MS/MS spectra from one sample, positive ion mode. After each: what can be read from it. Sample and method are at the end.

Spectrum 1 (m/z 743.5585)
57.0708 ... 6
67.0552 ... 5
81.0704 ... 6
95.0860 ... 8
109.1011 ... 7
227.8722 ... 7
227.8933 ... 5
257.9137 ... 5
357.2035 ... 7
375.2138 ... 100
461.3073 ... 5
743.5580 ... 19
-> By mass alone: 95.0860 C7H11+, 81.0704 C6H9+. Retention time: 21.3 min.

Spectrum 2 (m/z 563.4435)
55.0551 ... 31 [C4H7+]
57.0707 ... 100 [C4H9+]
67.0551 ... 49 [C5H7+]
69.0708 ... 88 [C5H9+]
71.0864 ... 56 [C5H11+]
81.0707 ... 75 [C6H9+]
83.0862 ... 58 [C6H11+]
85.1018 ... 32 [C6H13+]
95.0859 ... 88 [C7H11+]
97.1016 ... 46 [C7H13+]
109.1016 ... 43 [C8H13+]
121.1015 ... 24 [C9H13+]
195.0987 ... 45
209.1160 ... 20 [C10H18NaO3+]
-> Likely formula C36H60O3 ([M+Na]+, ion C36H60NaO3+). A better scan would help confirm this. (p = 0.72). Retention time: 21.4 min.
Candidates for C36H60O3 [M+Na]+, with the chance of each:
  CC(=O)CCCCCCC(=O)OC1CCC2(C)C(=CCC3C2CCC2(C)C(C(C)CCCC(C)C)CCC32)C1: 0.12
  CC(C)CCCC(C)C1CCC2C3CC=C4CC(OC(=O)CCCCCCCC=O)CCC4(C)C3CCC12C: 0.11
  other: 0.77

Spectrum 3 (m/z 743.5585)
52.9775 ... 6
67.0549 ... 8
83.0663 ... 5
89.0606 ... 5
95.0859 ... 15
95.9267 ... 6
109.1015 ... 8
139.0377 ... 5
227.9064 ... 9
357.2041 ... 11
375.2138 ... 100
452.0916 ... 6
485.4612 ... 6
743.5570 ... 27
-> By mass alone: 109.1015 C8H13+, 95.0859 C7H11+, 67.0549 C5H7+. Retention time: 21.4 min.

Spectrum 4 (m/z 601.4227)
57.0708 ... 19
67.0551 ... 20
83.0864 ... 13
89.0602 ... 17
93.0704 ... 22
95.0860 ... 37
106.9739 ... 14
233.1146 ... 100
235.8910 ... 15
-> By mass alone: 95.0860 C7H11+, 93.0704 C7H9+, 89.0602 C4H9O2+. Possible markers: 89.0602 (polyethylene glycol unit). Retention time: 21.4 min.

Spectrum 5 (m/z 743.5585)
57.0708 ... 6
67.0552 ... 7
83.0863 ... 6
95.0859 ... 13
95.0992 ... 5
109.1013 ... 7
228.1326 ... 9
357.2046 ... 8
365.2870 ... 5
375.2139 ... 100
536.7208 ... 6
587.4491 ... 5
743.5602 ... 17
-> By mass alone: 109.1013 C8H13+, 95.0859 C7H11+, 83.0863 C6H11+. Retention time: 21.5 min.

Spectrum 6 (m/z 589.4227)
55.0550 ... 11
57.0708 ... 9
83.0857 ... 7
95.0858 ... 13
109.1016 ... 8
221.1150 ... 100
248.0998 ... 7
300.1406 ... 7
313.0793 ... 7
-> By mass alone: 109.1016 C8H13+, 95.0858 C7H11+, 83.0857 C6H11+. Retention time: 21.5 min.

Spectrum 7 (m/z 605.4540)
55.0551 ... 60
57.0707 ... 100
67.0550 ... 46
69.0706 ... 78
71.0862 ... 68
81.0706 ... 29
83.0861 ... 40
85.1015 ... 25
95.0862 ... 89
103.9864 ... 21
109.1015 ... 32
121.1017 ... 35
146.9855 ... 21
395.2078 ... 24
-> By mass alone: 121.1017 C9H13+, 109.1015 C8H13+, 95.0862 C7H11+, 85.1015 C6H13+, 83.0861 C6H11+, 81.0706 C6H9+, 71.0862 C5H11+, 69.0706 C5H9+. Retention time: 21.5 min.

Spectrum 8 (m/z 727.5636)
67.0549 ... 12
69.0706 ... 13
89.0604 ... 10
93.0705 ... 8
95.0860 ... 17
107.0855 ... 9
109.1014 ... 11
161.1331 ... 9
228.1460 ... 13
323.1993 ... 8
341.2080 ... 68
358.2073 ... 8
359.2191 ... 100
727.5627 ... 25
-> Tentative composition C47H76NaO4+. Retention time: 21.6 min.

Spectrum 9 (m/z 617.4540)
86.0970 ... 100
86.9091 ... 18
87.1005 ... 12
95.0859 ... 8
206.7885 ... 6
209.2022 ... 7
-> By mass alone: 95.0859 C7H11+, 86.0970 C5H12N+. Possible markers: 86.0970 (leucine or isoleucine immonium). Retention time: 21.6 min.

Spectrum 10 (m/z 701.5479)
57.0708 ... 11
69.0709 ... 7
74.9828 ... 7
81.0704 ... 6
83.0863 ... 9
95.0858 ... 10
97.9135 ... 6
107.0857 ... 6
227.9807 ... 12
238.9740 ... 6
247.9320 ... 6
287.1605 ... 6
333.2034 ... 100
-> Tentative composition C45H74NaO4+. Retention time: 21.6 min.

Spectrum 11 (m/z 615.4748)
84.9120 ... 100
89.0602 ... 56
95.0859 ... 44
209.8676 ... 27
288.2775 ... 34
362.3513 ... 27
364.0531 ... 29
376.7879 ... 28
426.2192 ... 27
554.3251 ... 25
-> By mass alone: 95.0859 C7H11+, 89.0602 C4H9O2+. Possible markers: 89.0602 (polyethylene glycol unit). Retention time: 21.8 min.

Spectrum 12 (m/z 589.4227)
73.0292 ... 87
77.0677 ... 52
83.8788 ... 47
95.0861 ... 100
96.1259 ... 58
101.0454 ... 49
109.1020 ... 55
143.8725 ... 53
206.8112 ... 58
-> Tentative composition C32H62O7P+. A better scan would help confirm this. Retention time: 21.9 min.

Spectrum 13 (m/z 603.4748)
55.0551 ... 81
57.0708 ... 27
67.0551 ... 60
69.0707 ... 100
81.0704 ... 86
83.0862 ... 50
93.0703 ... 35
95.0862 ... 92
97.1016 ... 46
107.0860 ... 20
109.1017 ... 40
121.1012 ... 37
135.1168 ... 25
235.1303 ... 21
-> By mass alone: 121.1012 C9H13+, 109.1017 C8H13+, 107.0860 C8H11+, 97.1016 C7H13+, 95.0862 C7H11+, 93.0703 C7H9+, 83.0862 C6H11+, 81.0704 C6H9+. Retention time: 21.9 min.

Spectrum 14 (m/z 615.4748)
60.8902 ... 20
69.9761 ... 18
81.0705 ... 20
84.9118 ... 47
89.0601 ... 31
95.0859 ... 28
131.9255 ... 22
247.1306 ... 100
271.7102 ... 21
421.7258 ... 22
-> By mass alone: 95.0859 C7H11+, 89.0601 C4H9O2+, 81.0705 C6H9+. Possible markers: 89.0601 (polyethylene glycol unit). Retention time: 21.9 min.

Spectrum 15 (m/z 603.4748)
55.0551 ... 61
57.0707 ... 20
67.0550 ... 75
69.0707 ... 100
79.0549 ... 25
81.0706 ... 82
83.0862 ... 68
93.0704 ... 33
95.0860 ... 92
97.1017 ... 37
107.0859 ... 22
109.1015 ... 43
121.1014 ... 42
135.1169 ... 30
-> By mass alone: 121.1014 C9H13+, 109.1015 C8H13+, 107.0859 C8H11+, 97.1017 C7H13+, 95.0860 C7H11+, 93.0704 C7H9+, 83.0862 C6H11+, 81.0706 C6H9+, 79.0549 C6H7+. Retention time: 22.0 min.

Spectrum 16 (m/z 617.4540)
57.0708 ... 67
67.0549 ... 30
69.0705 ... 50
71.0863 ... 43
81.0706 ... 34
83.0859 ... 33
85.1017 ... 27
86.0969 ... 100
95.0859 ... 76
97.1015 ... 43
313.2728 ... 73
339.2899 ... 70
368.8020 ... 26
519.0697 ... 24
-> By mass alone: 97.1015 C7H13+, 95.0859 C7H11+, 86.0969 C5H12N+, 85.1017 C6H13+, 83.0859 C6H11+, 81.0706 C6H9+, 69.0705 C5H9+, 67.0549 C5H7+. Possible markers: 86.0969 (leucine or isoleucine immonium). Retention time: 22.0 min.

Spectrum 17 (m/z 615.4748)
57.0707 ... 67 [C4H9+]
69.0707 ... 35 [C5H9+]
71.0863 ... 50 [C5H11+]
81.0707 ... 36 [C6H9+]
84.9115 ... 32
85.1019 ... 31 [C6H13+]
89.0606 ... 63
95.0863 ... 44 [C7H11+]
169.8603 ... 26
217.2476 ... 28
227.2091 ... 26
247.1300 ... 100
331.8793 ... 25
573.9550 ... 31
-> Tentative composition C40H64NaO3+. (p = 0.65). Retention time: 22.1 min.
Candidates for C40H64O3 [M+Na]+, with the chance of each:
  CCCCCc1cc(C)c(CCC(=O)OC2CCC3(C)C(=CCC4C3CCC3(C)C(C(C)CCCC(C)C)CCC43)C2)o1: 0.27
  CCCc1cc(C)c(CCCCC(=O)OC2CCC3(C)C(=CCC4C3CCC3(C)C(C(C)CCCC(C)C)CCC43)C2)o1 (in silico): 0.05
  other: 0.68

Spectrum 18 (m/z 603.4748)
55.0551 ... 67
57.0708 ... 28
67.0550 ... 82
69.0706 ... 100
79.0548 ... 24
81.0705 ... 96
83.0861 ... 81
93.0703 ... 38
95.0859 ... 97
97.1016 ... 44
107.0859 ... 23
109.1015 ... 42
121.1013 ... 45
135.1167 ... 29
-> By mass alone: 121.1013 C9H13+, 109.1015 C8H13+, 107.0859 C8H11+, 97.1016 C7H13+, 95.0859 C7H11+, 93.0703 C7H9+, 83.0861 C6H11+, 81.0705 C6H9+, 79.0548 C6H7+, 69.0706 C5H9+. Retention time: 22.1 min.

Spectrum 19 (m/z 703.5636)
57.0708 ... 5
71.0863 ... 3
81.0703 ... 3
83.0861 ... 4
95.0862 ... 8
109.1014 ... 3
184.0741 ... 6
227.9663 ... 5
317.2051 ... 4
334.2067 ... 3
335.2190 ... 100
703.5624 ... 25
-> Tentative composition C45H76NaO4+. Retention time: 22.1 min.

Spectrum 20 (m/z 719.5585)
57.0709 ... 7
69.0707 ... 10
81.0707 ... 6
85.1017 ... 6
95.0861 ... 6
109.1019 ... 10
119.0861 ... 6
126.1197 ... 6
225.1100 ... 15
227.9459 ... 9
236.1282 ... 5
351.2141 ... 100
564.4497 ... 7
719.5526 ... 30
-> By mass alone: 119.0861 C9H11+, 109.1019 C8H13+, 95.0861 C7H11+, 85.1017 C6H13+, 81.0707 C6H9+. Retention time: 22.2 min.

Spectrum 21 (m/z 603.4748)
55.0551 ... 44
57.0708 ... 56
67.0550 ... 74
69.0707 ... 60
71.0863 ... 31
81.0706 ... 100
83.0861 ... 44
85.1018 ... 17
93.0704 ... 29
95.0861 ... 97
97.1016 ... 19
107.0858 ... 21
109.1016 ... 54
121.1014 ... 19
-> By mass alone: 121.1014 C9H13+, 109.1016 C8H13+, 107.0858 C8H11+, 97.1016 C7H13+, 95.0861 C7H11+, 93.0704 C7H9+, 85.1018 C6H13+, 83.0861 C6H11+, 81.0706 C6H9+, 71.0863 C5H11+, 67.0550 C5H7+. Formula candidates: C34H68O6P+ (score 0.38, explains 75%). Retention time: 22.3 min.

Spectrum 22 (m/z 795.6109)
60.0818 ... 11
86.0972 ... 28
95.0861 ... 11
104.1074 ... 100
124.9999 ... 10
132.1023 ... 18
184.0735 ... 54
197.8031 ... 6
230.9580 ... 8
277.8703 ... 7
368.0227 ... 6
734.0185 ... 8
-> By mass alone: 132.1023 C6H14NO2+, 104.1074 C5H14NO+, 95.0861 C7H11+, 86.0972 C5H12N+. Possible markers: 104.1074 (choline). Retention time: 22.4 min.

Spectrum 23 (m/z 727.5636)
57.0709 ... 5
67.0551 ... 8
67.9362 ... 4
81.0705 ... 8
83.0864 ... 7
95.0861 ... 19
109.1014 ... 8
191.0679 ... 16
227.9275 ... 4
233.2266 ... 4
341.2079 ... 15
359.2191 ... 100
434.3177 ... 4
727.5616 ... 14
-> Tentative composition C47H76NaO4+. Retention time: 22.4 min.

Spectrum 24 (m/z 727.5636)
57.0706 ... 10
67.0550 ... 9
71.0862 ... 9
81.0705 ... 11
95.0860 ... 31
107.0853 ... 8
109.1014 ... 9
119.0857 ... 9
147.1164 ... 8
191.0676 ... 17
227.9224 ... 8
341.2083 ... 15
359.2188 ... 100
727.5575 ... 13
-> By mass alone: 119.0857 C9H11+, 109.1014 C8H13+, 95.0860 C7H11+, 81.0705 C6H9+, 71.0862 C5H11+, 67.0550 C5H7+. Retention time: 22.5 min.

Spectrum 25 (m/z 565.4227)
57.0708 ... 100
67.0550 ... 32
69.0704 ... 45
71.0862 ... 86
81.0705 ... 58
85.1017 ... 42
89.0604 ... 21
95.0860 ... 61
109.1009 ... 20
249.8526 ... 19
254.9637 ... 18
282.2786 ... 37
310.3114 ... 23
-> By mass alone: 95.0860 C7H11+, 89.0604 C4H9O2+, 85.1017 C6H13+, 81.0705 C6H9+, 71.0862 C5H11+, 69.0704 C5H9+, 67.0550 C5H7+. Possible markers: 89.0604 (polyethylene glycol unit). Retention time: 22.5 min.

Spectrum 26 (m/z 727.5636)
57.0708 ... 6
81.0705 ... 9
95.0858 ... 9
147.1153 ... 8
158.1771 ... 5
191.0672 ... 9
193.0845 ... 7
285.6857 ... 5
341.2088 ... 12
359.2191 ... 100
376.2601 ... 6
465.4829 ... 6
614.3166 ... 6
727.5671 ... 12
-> By mass alone: 95.0858 C7H11+, 81.0705 C6H9+. Retention time: 22.6 min.

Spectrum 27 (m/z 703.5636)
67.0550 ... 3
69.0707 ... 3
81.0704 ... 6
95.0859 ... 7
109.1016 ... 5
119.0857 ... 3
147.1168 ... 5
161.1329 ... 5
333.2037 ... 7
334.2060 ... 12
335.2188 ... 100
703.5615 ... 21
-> Tentative composition C45H76NaO4+. Retention time: 22.8 min.

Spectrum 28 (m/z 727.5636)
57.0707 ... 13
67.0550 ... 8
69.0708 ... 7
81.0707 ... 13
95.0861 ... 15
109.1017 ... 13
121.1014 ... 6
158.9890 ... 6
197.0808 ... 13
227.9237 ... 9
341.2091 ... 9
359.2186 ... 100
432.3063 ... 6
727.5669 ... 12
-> By mass alone: 121.1014 C9H13+, 109.1017 C8H13+, 95.0861 C7H11+. Retention time: 22.8 min.

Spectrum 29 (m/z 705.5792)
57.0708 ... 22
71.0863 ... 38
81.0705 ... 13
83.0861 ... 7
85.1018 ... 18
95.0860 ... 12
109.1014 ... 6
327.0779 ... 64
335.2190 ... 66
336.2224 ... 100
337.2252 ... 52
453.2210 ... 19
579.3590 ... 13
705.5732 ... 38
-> By mass alone: 109.1014 C8H13+, 95.0860 C7H11+, 85.1018 C6H13+, 83.0861 C6H11+, 81.0705 C6H9+, 71.0863 C5H11+. Retention time: 22.9 min.

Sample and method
Organism or sample type: Homo sapiens
Mass spectrometer: Q Exactive Plus
This injection: material: blood plasma; extract: MTBE/methanol
Study: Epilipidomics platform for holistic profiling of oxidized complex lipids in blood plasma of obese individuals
